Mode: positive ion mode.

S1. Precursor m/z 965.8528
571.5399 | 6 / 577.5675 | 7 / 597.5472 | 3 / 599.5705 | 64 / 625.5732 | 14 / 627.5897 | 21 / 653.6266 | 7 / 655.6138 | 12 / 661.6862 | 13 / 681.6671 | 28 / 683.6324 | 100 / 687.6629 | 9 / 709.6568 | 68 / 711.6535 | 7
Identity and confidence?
Ion formula probably C61H114NaO6+. A better scan would help confirm this. RT = 29.5 min

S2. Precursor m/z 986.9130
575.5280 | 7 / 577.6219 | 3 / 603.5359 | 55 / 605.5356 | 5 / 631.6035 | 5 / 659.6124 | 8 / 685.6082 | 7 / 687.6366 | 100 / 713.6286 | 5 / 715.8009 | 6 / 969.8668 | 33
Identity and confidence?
Composition C63H120NO6+; not identified further. RT = 29.5 min

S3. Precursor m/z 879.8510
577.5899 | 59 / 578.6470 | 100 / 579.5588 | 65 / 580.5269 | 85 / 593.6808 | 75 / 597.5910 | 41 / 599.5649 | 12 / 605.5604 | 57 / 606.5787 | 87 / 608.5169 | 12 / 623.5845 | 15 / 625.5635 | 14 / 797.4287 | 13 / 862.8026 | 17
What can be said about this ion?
Ion formula probably C55H111N2O5+. This ion alone may not settle the call. RT = 29.5 min

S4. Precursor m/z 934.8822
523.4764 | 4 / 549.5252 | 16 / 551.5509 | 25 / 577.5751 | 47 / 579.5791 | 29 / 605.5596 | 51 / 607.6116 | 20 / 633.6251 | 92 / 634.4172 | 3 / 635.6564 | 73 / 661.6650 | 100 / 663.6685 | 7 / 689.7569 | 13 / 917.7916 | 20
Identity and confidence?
Composition C59H116NO6+; not identified further. RT = 29.5 min

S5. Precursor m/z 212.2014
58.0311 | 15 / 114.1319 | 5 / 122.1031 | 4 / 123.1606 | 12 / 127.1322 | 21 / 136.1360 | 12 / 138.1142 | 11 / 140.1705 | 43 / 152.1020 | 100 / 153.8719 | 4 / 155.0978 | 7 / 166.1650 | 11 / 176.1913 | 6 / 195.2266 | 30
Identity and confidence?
Ion formula probably C13H26NO+. Much of the strong signal is not assigned to this ion. RT = 29.5 min

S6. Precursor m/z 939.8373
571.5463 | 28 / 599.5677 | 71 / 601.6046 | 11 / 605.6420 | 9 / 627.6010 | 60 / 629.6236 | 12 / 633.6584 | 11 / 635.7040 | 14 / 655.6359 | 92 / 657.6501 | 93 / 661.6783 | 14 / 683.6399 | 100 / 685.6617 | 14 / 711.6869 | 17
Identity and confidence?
Ion formula probably C61H111O6+. A better scan would help confirm this. RT = 29.6 min

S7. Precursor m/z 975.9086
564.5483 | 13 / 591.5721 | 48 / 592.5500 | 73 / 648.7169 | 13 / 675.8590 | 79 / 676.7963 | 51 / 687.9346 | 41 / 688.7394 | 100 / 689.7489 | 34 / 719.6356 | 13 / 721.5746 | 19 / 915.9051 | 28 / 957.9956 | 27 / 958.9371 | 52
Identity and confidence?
Ion formula probably C61H119N2O6+. This ion alone may not settle the call. RT = 29.6 min

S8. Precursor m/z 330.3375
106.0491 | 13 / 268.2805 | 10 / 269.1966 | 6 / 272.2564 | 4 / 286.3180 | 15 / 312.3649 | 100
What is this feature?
Ion formula probably C20H44NO2+. Much of the strong signal is not assigned to this ion. RT = 29.6 min

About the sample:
Organism: Homo sapiens
Instrument: LTQ Orbitrap Velos
This injection: treatment: viral protein orf6 plasmid; material: cells; time: 48 h; strain: HEK293T
Dataset: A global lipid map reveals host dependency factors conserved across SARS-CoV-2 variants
